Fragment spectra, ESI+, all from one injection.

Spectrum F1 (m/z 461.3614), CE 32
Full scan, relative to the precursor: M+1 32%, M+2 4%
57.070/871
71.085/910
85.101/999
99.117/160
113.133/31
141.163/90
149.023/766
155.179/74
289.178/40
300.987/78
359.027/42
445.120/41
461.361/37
[M+H]+ of C29H48O4; a weak lead is CC(C)CCCCCCCCOC(=O)c1ccccc1C(=O)OCCCCCCCC(C)C or something close to it. Class: Benzene and substituted derivatives. Retention 8.2 min.
Candidates for C29H48O4 [M+H]+, with the chance of each: CC(C)CCCCCCCCOC(=O)c1ccccc1C(=O)OCCCCCCCC(C)C, p=0.08; 1-O-decyl 2-O-undecyl benzene-1,2-dicarboxylate, CCCCCCCCCCCOC(=O)c1ccccc1C(=O)OCCCCCCCCCC, p=0.08; CC(C)CCCCCCCCCCOC(=O)c1ccccc1C(=O)OCCCCCC(C)C, p=0.05; 1-O-decyl 2-O-(9-methyldecyl) benzene-1,2-dicarboxylate, CCCCCCCCCCOC(=O)c1ccccc1C(=O)OCCCCCCCCC(C)C, p=0.04; 2-O-(8-methylnonyl) 1-O-undecyl benzene-1,2-dicarboxylate, CCCCCCCCCCCOC(=O)c1ccccc1C(=O)OCCCCCCCC(C)C, p=0.03; not listed, p=0.72

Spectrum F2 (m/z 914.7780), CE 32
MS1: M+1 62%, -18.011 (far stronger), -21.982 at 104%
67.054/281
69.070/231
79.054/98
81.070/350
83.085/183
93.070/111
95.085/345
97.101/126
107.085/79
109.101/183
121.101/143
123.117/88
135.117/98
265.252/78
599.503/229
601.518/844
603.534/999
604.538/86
Tentative composition C57H104NO7+. Retention 9.8 min.

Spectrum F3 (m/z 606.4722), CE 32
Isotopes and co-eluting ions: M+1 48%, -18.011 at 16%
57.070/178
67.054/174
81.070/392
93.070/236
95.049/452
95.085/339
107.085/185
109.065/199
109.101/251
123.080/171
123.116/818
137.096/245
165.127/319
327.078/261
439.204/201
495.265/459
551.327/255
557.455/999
Small ions: 109.101 C8H13+, 107.085 C8H11+, 95.085 C7H11+, 93.070 C7H9+, 81.070 C6H9+. No confident formula. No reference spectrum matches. Retention 8.4 min.

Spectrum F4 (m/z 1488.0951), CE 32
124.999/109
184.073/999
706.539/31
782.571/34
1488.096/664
Tentative composition C82H157N2O16P2+. Retention 8.4 min.

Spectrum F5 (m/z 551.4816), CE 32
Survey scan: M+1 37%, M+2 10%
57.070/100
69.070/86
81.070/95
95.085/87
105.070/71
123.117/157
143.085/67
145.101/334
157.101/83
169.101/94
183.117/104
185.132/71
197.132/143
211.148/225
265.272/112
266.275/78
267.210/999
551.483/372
Tentative composition C38H63O2+. Retention 9.1 min.
Candidates for C38H62O2 [M+H]+, with the chance of each: CCCCCCCCCCCCCCCCCC(=O)OCC=C(C)C=CC=C(C)C=CC1=C(C)C=CCC1(C)C (in silico), p=0.18; not listed, p=0.82

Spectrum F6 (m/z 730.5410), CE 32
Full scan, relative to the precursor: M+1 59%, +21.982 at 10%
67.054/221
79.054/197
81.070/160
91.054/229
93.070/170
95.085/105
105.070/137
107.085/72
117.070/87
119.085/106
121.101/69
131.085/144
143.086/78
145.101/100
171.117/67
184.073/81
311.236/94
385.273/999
Likely formula C47H68O5 ([M+NH4]+, ion C47H72NO5+). Class: Glycerolipids. Retention 8.4 min.

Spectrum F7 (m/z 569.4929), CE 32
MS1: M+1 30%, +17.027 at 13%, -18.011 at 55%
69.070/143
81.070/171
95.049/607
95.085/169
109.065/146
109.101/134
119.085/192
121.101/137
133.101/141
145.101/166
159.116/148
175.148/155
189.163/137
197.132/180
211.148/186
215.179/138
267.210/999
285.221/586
Tentative composition C38H65O3+. Retention 9.1 min.

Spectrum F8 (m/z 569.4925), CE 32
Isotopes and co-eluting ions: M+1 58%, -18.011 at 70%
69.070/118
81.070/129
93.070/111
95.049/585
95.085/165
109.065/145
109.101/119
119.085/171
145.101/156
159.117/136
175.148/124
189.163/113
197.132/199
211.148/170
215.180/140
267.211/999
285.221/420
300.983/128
Tentative composition C38H65O3+. Retention 9.9 min.

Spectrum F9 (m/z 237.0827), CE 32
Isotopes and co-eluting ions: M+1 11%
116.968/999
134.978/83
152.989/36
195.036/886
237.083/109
Probably not a sample metabolite as such: calcium adduct ion, CaC8H21O3S+. Retention 10.0 min.

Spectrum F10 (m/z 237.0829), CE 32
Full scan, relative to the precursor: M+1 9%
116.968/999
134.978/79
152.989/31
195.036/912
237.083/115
Probably not a sample metabolite as such: calcium adduct ion, CaC8H21O3S+. Retention 10.3 min.

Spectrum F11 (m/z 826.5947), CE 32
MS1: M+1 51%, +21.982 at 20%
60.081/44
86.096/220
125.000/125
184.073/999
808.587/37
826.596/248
Likely formula C46H84NO9P ([M+H]+, ion C46H85NO9P+). Class: Glycerophospholipids. Retention 8.2 min.

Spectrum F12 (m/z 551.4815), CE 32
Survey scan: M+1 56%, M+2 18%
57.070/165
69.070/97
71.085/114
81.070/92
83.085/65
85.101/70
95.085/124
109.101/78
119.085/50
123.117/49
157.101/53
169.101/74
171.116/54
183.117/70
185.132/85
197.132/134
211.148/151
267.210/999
Tentative composition C38H63O2+. Retention 9.2 min.
Candidates for C38H62O2 [M+H]+, with the chance of each: CCCCCCCCCCCCCCCCCC(=O)OCC=C(C)C=CC=C(C)C=CC1=C(C)C=CCC1(C)C (in silico), p=0.18; not listed, p=0.82

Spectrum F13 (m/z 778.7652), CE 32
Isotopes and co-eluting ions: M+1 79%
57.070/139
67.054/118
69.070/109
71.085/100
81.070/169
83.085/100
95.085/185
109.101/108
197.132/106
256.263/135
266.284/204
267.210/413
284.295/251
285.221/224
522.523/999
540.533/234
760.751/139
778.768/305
Mass differences fit H2O to 760.751. Tentative composition C50H100NO4+. Retention 9.9 min.

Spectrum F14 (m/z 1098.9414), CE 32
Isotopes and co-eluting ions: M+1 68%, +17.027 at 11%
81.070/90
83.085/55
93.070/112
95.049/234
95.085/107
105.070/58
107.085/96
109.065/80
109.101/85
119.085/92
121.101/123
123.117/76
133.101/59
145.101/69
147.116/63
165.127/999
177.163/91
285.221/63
Small ions: 119.085 C9H11+, 107.085 C8H11+, 95.085 C7H11+, 93.070 C7H9+, 81.070 C6H9+. No confident formula. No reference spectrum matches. Retention 10.3 min.

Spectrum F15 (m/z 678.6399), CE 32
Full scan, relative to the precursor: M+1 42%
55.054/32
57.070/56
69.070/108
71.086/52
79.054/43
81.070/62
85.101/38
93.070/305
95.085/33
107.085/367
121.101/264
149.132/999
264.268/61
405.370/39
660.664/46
Small ions: 149.132 C11H17+, 107.085 C8H11+, 93.070 C7H9+, 81.070 C6H9+, 69.070 C5H9+. Candidate ion formulas, none certain: C43H84NO4+, score 0.81. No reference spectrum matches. Retention 9.8 min.

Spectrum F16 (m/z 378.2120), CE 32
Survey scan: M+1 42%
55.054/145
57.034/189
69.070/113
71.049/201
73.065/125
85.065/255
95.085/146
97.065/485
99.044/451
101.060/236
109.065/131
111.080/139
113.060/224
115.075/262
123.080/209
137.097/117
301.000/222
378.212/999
Likely formula C17H28O8 ([M+NH4]+, ion C17H32NO8+). Retention 10.0 min.

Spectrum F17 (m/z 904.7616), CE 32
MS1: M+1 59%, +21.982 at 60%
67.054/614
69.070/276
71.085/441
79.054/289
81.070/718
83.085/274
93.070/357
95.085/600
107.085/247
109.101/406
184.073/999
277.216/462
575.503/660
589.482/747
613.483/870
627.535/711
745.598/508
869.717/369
Small ions: 109.101 C8H13+, 95.085 C7H11+, 81.070 C6H9+, 71.085 C5H11+, 67.054 C5H7+. No confident formula. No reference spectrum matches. Retention 9.1 min.

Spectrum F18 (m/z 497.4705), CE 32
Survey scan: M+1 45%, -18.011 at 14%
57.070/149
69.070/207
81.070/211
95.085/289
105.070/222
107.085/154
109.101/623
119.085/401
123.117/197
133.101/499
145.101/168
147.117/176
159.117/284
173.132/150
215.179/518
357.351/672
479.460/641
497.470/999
Mass differences fit H2O to 479.460. Tentative composition C35H61O+. Retention 9.7 min.

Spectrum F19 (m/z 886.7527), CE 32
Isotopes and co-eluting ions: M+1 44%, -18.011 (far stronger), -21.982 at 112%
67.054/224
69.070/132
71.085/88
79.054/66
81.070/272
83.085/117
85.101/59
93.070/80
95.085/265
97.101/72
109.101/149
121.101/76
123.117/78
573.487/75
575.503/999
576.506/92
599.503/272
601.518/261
Likely formula C55H96O7 ([M+NH4]+, ion C55H100NO7+). Retention 9.7 min.

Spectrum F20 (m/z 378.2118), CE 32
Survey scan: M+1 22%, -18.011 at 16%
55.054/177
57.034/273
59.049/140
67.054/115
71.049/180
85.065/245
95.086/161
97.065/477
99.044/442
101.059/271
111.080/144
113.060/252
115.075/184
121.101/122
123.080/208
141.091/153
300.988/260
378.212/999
Tentative composition C17H32NO8+. Retention 10.2 min.

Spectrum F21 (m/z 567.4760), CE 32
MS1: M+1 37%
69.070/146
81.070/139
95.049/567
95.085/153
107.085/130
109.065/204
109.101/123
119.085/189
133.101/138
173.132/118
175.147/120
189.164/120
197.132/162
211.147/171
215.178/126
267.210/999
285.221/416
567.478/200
Small ions: 133.101 C10H13+, 119.085 C9H11+, 95.085 C7H11+, 81.070 C6H9+, 69.070 C5H9+. Candidate ion formulas, none certain: C38H63O3+, score 0.85. Top candidate: [M+H]+ of C38H62O3. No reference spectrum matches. Retention 8.6 min.

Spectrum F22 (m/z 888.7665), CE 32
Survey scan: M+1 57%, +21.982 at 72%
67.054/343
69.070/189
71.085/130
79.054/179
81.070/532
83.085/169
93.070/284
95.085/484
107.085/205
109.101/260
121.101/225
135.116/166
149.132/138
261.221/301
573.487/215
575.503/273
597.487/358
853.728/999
Mass differences fit H2O + NH3 to 853.728. Tentative composition C55H102NO7+. Retention 9.3 min.

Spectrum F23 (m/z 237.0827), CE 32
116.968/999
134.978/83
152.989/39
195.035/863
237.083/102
Probably not a sample metabolite as such: calcium adduct ion, CaC8H21O3S+. The spectrum may be mixed. Retention 9.9 min.

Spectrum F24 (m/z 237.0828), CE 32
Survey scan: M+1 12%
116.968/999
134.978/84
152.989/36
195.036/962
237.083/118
Probably not a sample metabolite as such: calcium adduct ion, CaC8H21O3S+. Retention 10.1 min.

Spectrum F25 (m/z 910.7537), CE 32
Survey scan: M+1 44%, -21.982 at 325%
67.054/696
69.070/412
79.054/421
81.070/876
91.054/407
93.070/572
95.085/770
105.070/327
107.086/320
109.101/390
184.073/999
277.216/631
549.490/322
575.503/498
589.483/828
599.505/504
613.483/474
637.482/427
Small ions: 95.085 C7H11+, 93.070 C7H9+, 81.070 C6H9+, 79.054 C6H7+, 67.054 C5H7+. No confident formula. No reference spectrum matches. Retention 9.4 min.

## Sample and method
Source: Mus musculus
Instrument: Thermo Q Exactive HF hybrid Orbitrap
Sample: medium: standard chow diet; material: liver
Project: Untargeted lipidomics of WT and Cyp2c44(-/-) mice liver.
